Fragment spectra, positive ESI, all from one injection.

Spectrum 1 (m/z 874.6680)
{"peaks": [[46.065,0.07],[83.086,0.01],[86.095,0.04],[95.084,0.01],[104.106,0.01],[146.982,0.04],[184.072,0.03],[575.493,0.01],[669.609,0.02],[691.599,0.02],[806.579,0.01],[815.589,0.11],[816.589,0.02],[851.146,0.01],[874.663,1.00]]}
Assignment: Fragments with one fitting formula: 104.106 C5H14NO+, 83.086 C6H11+, 46.065 C2H8N+.

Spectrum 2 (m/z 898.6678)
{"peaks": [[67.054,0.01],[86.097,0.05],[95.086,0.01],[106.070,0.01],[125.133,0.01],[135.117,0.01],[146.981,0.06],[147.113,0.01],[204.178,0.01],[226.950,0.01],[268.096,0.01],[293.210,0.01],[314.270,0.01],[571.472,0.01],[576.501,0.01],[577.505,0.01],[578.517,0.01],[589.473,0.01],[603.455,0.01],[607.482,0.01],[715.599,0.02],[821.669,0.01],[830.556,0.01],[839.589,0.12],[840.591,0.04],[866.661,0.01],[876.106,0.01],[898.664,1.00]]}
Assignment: Likely formula C52H94NO7P ([M+Na]+, ion C52H94NNaO7P+). This scan alone may not settle the call. Estimated probability 0.90.
Peak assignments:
m/z 898.664 C52H94NNaO7P+ (precursor)
m/z 839.589 C49H85NaO7P+ (loss of C3H9N)
m/z 603.455 C37H64O4P+
m/z 571.472 C37H63O4+
m/z 293.210 C18H29O3+
m/z 268.096 C16H14NO3+
m/z 146.981 C2H5NaO4P+
m/z 135.117 C10H15+
m/z 125.133 C9H17+
m/z 95.086 C7H11+
m/z 86.097 C5H12N+
m/z 67.054 C5H7+

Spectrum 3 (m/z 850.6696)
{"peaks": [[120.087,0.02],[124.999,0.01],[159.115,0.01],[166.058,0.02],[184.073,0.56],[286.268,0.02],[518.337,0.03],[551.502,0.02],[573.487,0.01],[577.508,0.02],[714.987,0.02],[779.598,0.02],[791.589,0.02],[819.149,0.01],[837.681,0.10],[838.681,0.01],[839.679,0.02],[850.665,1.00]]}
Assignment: Ion formula probably C50H93NO7P+. This spectrum alone may not be enough to confirm it. Estimated probability 0.51.
Peak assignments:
m/z 850.665 C50H93NO7P+ (precursor)
m/z 791.589 C47H84O7P+ (loss of C3H9N)
m/z 551.502 C35H67O4+
m/z 184.073 C5H15NO4P+

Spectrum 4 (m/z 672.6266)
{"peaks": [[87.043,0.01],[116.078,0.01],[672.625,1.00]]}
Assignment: The ion is C42H83NNaO3+. This ion alone may not settle the call.

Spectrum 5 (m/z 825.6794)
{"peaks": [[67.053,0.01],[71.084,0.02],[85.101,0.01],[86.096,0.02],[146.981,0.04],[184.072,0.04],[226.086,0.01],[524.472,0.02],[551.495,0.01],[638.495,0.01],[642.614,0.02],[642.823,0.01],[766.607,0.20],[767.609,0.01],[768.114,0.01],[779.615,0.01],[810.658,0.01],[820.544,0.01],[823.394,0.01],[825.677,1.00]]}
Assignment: Likely the lipid SM 41:0;O2 (C46H95N2O6P, [M+Na]+). Estimated probability 0.86.
Peak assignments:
m/z 825.677 C46H95N2NaO6P+ (precursor)
m/z 766.607 C43H86NNaO6P+ (loss of C3H9N)
m/z 146.981 C2H5NaO4P+
m/z 86.096 C5H12N+
m/z 85.101 C6H13+
m/z 71.084 C5H11+

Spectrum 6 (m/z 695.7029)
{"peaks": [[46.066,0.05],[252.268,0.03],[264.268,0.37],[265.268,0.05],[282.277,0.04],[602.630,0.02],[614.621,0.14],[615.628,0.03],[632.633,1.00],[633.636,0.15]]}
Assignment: Likely formula C44H87NO3 ([M+NH4]+, ion C44H91N2O3+). Estimated probability 0.78.
Peak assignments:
m/z 632.633 C42H82NO2+ (loss of C2H9NO)
m/z 614.621 C42H80NO+ (loss of C2H11NO2)
m/z 264.268 C18H34N+

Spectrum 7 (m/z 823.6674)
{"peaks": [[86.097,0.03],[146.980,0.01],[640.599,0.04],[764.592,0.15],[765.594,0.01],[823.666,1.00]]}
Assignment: Likely formula C46H93N2O6P ([M+Na]+, ion C46H93N2NaO6P+). Estimated probability 0.89.
Peak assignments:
m/z 823.666 C46H93N2NaO6P+ (precursor)
m/z 764.592 C43H84NNaO6P+ (loss of C3H9N)
m/z 86.097 C5H12N+

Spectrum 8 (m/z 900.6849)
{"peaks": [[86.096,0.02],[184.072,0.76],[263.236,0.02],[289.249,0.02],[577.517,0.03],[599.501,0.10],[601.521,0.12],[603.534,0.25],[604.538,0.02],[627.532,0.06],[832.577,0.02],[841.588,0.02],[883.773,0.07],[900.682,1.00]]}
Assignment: Likely the lipid PC O-46:8 (C54H94NO7P, [M+H]+). Estimated probability 0.79.
Peak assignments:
m/z 900.682 C54H95NO7P+ (precursor)
m/z 627.532 C41H71O4+
m/z 603.534 C39H71O4+
m/z 599.501 C39H67O4+
m/z 577.517 C37H69O4+
m/z 184.072 C5H15NO4P+

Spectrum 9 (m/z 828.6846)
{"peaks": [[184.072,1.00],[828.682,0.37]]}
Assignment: Likely formula C48H94NO7P ([M+H]+, ion C48H95NO7P+). Likely class: Glycerophospholipids. Estimated probability 0.83.
Peak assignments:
m/z 828.682 C48H95NO7P+ (precursor)
m/z 184.072 C5H15NO4P+

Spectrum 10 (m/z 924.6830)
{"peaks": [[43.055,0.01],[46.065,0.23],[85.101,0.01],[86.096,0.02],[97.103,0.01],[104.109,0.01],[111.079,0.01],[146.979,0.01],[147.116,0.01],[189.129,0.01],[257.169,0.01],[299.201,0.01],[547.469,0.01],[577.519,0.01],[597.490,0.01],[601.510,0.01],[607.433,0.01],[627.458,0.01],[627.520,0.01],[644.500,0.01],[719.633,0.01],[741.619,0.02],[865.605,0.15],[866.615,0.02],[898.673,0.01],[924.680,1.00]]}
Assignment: Ion formula probably C54H96NNaO7P+. Estimated probability 0.64.
Peak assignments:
m/z 924.680 C54H96NNaO7P+ (precursor)
m/z 865.605 C51H87NaO7P+ (loss of C3H9N)
m/z 741.619 C51H81O3+ (loss of C3H15NNaO4P)
m/z 147.116 C11H15+
m/z 111.079 C7H11O+
m/z 86.096 C5H12N+
m/z 46.065 C2H8N+
m/z 43.055 C3H7+

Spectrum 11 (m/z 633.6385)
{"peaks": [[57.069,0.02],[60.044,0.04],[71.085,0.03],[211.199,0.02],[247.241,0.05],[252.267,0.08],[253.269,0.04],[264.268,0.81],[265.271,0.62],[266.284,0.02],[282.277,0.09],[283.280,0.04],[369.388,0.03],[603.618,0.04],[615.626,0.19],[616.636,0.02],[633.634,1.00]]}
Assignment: Precursor loses H2O to 615.626. Fragments with one fitting formula: 60.044 C2H6NO+.

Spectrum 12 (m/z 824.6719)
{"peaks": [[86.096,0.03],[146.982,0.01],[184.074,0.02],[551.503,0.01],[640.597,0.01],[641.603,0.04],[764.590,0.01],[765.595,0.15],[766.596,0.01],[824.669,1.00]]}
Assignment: Ion formula probably C46H93N2NaO6P+. The selected precursor is its M+1 isotope peak.

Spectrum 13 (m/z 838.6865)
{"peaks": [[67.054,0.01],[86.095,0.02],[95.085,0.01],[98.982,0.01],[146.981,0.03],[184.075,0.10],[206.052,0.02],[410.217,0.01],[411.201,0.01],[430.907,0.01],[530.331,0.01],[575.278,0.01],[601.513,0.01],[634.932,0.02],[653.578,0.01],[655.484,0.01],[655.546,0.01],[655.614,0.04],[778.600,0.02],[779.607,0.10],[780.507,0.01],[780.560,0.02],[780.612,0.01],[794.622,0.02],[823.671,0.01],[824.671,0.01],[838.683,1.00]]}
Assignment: Fragments with one fitting formula: 95.085 C7H11+, 67.054 C5H7+.

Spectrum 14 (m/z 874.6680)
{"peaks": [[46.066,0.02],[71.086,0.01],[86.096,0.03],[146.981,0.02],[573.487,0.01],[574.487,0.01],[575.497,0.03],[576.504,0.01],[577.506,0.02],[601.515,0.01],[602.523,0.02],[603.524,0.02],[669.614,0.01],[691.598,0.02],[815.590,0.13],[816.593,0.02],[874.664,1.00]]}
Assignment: Ion formula probably C52H93NO7P+. This spectrum alone may not be enough to confirm it. Estimated probability 0.63.
Peak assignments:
m/z 874.664 C52H93NO7P+ (precursor)
m/z 815.590 C49H84O7P+ (loss of C3H9N)
m/z 669.614 C45H81O3+
m/z 602.523 C35H73NO4P+
m/z 601.515 C39H69O4+
m/z 577.506 C36H67NO4+•
m/z 573.487 C37H65O4+
m/z 86.096 C5H12N+
m/z 71.086 C5H11+
m/z 46.066 C2H8N+

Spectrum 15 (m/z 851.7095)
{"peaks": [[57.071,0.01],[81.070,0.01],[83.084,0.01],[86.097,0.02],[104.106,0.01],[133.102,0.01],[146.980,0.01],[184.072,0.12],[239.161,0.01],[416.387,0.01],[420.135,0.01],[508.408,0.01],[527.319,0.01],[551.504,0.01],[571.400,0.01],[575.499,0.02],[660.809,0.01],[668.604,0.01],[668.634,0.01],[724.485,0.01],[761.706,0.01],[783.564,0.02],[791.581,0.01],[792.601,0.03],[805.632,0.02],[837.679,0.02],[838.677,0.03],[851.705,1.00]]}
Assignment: Fragments with one fitting formula: 104.106 C5H14NO+, 86.097 C5H12N+, 81.070 C6H9+.

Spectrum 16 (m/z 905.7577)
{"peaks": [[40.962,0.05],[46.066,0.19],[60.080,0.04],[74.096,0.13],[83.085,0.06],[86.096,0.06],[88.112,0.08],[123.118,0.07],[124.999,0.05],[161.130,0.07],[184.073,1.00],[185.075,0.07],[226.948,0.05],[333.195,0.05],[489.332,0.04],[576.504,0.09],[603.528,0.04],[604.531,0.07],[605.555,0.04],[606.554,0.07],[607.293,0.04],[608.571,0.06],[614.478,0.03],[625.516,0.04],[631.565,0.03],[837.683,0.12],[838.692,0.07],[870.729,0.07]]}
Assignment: Fragments with one fitting formula: 88.112 C5H14N+, 86.096 C5H12N+, 74.096 C4H12N+, 46.066 C2H8N+.

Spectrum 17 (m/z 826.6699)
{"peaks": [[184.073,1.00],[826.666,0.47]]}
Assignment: Likely formula C48H92NO7P ([M+H]+, ion C48H93NO7P+). Likely class: Glycerophospholipids. Estimated probability 0.87.
Peak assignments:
m/z 826.666 C48H93NO7P+ (precursor)
m/z 184.073 C5H15NO4P+

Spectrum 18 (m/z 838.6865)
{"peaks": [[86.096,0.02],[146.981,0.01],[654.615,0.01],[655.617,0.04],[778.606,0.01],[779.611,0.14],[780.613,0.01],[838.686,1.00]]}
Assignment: Precursor loses C3H9N to 779.611. Fragments with one fitting formula: 86.096 C5H12N+.

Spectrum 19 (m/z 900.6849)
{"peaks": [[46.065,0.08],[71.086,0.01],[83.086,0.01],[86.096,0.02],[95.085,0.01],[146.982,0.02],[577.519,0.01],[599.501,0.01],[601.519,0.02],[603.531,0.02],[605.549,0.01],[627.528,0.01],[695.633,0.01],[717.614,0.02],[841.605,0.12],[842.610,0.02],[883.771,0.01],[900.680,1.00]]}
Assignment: Fragments with one fitting formula: 86.096 C5H12N+, 83.086 C6H11+, 46.065 C2H8N+.

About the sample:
Source: Homo sapiens
Acquired on: 6545 Q-TOF LC/MS
Project: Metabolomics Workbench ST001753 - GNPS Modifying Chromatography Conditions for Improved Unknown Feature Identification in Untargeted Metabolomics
